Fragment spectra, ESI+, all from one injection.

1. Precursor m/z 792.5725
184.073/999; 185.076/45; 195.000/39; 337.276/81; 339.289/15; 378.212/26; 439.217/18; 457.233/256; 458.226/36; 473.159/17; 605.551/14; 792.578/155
Ion C42H83NO10P+, likely [M+H]+ of C42H82NO10P; structure open. Likely class: Glycerophospholipids. RT 9.1 min.
Peaks:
  184.073: C5H15NO4P+
  337.276: C21H37O3+
  792.578: C42H83NO10P+ (precursor)

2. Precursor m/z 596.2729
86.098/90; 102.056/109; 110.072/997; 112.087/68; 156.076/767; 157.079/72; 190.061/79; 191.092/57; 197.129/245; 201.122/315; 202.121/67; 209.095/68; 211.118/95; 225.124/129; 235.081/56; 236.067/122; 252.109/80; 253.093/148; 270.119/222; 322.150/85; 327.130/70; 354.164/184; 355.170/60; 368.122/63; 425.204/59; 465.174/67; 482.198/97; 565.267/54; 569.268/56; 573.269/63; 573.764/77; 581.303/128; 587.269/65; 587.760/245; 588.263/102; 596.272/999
Small ions: 112.087 C5H10N3+, 110.072 C5H8N3+. Often a marker: 110.072 (histidine immonium); isomers are possible. RT 3.1 min.

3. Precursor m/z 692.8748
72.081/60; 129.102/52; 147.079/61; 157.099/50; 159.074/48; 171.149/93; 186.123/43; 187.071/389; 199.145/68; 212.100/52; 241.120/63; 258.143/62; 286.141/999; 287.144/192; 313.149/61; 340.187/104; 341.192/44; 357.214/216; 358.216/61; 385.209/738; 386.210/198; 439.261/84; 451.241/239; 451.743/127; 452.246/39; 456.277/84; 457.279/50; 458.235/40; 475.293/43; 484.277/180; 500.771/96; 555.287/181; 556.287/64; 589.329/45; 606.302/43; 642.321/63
Small ions: 129.102 C6H13N2O+, 72.081 C4H10N+. RT 3.4 min.

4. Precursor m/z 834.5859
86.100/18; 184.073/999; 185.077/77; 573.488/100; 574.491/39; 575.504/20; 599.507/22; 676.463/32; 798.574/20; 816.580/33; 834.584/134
Likely the lipid PC 36:2;O3 (C44H84NO11P, [M+H]+). RT 8.1 min.
Peaks:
  184.073: C5H15NO4P+
  573.488: C37H65O4+
  834.584: C44H85NO11P+ (precursor)

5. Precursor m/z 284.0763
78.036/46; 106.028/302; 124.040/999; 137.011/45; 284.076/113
Ion C12H14NO7+, likely [M+H]+ of C12H13NO7; structure open. RT 0.6 min.
Chance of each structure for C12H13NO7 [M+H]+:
  O=C(OCC(O)C1OC(O)C(O)=C1O)c1cccnc1 27%
  other 73%
Peaks:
  106.028: C6H4NO+
  124.040: C6H6NO2+
  284.076: C12H14NO7+ (precursor)

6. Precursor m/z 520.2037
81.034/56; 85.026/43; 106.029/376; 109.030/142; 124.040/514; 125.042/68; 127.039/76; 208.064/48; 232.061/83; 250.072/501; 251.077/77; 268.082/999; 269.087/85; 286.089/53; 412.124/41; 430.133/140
Small ions: 127.039 C6H7O3+, 124.040 C6H6NO2+, 81.034 C5H5O+. RT 2.8 min.

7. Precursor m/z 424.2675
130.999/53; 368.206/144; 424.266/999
Ion C21H39NNaO6+, likely [M+Na]+ of C21H39NO6; structure open. Another ion of the same compound would help confirm this. RT 6.2 min.
Peaks:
  368.206: C17H31NNaO6+ (loss of C4H8)
  424.266: C21H39NNaO6+ (precursor)

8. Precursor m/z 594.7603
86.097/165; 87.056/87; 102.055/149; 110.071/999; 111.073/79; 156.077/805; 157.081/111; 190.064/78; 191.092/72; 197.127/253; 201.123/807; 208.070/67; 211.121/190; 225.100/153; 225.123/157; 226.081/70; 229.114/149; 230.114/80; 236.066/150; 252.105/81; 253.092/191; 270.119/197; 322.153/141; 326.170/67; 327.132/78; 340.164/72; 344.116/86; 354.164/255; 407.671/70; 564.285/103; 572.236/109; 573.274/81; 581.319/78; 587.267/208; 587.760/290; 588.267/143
Small ions: 110.071 C5H8N3+, 102.055 C4H8NO2+, 86.097 C5H12N+. Often a marker: 110.071 (histidine immonium), 86.097 (leucine or isoleucine immonium); isomers are possible. RT 3.1 min.

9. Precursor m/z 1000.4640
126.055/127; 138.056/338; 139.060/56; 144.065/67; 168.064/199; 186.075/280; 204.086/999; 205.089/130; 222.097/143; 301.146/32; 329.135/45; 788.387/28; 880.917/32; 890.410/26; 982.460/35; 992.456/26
Small ions: 144.065 C6H10NO3+, 138.056 C7H8NO2+. RT 2.8 min.

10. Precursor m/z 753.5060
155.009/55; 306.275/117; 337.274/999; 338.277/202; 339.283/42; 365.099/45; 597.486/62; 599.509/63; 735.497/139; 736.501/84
Ion formula probably C42H74O9P+. RT 9.2 min.
Peaks:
  337.274: C21H37O3+
  365.099: C14H22O9P+
  735.497: C42H72O8P+ (loss of H2O)

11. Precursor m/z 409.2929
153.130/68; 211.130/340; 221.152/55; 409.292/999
Ion formula probably C22H42NaO5+. RT 8.3 min.
Peaks:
  211.130: C10H20NaO3+
  221.152: C12H22NaO2+
  409.292: C22H42NaO5+ (precursor)

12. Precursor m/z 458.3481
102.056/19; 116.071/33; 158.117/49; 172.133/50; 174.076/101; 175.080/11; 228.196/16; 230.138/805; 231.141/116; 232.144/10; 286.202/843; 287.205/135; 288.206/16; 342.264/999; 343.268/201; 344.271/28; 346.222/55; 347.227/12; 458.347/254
Ion formula probably C25H48NO6+. This scan alone may not settle the call. RT 7.4 min.
Peaks:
  158.117: C8H16NO2+
  172.133: C9H18NO2+
  174.076: C7H12NO4+
  230.138: C11H20NO4+
  286.202: C15H28NO4+
  342.264: C19H36NO4+
  346.222: C17H32NO6+
  458.347: C25H48NO6+ (precursor)

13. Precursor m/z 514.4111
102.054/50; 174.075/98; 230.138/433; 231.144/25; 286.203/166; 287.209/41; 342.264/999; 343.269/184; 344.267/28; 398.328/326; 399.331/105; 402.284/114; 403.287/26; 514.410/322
Ion formula probably C29H56NO6+. RT 8.5 min.
Peaks:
  174.075: C7H12NO4+
  230.138: C11H20NO4+
  286.203: C15H28NO4+
  342.264: C19H36NO4+
  398.328: C23H44NO4+
  402.284: C21H40NO6+
  514.410: C29H56NO6+ (precursor)

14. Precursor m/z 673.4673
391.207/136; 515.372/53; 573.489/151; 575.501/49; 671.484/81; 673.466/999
The ion is C40H65O8+. RT 10.3 min.

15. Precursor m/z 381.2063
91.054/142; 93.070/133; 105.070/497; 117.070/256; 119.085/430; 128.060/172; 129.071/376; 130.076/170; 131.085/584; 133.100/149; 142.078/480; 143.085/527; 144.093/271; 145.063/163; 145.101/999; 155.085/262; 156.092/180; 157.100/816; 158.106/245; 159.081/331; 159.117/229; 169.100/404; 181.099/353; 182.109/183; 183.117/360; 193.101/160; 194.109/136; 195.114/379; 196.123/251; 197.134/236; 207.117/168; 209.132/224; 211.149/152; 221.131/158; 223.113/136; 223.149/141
Ion formula probably C24H29O4+. RT 7.2 min.
Chance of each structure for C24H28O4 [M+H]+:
  norbixin, CC(C=CC=C(C)C=CC(=O)O)=CC=CC=C(C)C=CC=C(C)C=CC(=O)O 19%
  other 81%
Peaks:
  91.054: C7H7+
  93.070: C7H9+
  105.070: C8H9+
  117.070: C9H9+
  119.085: C9H11+
  129.071: C10H9+
  131.085: C10H11+
  142.078: C11H10+•
  143.085: C11H11+
  144.093: C11H12+•
  145.101: C11H13+
  155.085: C12H11+
  159.081: C11H11O+
  159.117: C12H15+
  182.109: C14H14+•
  183.117: C14H15+
  193.101: C15H13+
  194.109: C15H14+•
  197.134: C15H17+
  207.117: C16H15+
  211.149: C16H19+
  223.113: C16H15O+
  223.149: C17H19+

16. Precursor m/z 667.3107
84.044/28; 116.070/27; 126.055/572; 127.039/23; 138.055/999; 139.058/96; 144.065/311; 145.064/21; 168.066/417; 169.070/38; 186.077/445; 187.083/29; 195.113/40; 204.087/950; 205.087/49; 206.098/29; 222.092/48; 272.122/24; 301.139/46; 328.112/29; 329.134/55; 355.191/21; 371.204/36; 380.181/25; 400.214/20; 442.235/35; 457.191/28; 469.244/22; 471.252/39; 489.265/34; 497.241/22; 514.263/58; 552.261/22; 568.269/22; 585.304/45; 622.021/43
Small ions: 168.066 C8H10NO3+, 144.065 C6H10NO3+, 138.055 C7H8NO2+, 126.055 C6H8NO2+. RT 2.9 min.

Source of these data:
Source given for the study: food metagenome
Acquired on: maXis
Material: Milk_almond_flavored
Method: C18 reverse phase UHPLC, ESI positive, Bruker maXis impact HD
Extract: ethanol-water (19:1)
Food category: food_source_plant
Setting: solid material, frozen
Title: GFOP - Food - Beverage - Data set 1
